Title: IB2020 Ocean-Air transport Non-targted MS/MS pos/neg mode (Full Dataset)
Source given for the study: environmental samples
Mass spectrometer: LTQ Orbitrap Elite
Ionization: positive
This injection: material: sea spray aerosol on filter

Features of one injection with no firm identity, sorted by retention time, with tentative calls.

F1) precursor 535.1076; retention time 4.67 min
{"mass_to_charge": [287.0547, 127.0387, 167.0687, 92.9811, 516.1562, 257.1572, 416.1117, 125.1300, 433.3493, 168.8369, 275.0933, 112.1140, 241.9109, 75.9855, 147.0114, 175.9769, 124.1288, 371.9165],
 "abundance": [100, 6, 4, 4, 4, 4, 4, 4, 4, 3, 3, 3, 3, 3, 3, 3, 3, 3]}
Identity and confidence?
Ion C24H23O14+, likely [M+H]+ of C24H22O14; structure open. (p = 0.72).
Ranked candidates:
  O=C(O)CC(=O)OCC1OC(Oc2cc3c(O)cc(O)cc3[o+]c2-c2ccc(O)c(O)c2)C(O)C(O)C1O as [M]+, p=0.10
  Luteolin 7-O-(6''-malonylglucoside), O=C(O)CC(=O)OCC1OC(Oc2cc(O)c3c(=O)cc(-c4ccc(O)c(O)c4)oc3c2)C(O)C(O)C1O as [M+H]+, p=0.08
  none of these, p=0.82

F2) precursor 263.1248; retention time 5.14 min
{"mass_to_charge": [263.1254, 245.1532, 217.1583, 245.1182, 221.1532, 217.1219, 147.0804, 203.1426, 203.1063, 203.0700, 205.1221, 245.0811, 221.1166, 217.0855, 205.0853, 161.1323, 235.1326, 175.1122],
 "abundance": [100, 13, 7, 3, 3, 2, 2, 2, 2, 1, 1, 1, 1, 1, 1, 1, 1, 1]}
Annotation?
Ion formula C13H20NaO4+; adduct and structure open. This ion alone may not settle the call.

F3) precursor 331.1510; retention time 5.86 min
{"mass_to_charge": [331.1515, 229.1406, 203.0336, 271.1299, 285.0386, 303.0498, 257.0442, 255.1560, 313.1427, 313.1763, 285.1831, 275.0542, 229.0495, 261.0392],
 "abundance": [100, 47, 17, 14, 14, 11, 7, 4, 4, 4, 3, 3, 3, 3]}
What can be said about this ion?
Mass differences fit C2H4O2 to 271.1299. Ion formula probably C17H24NaO5+.
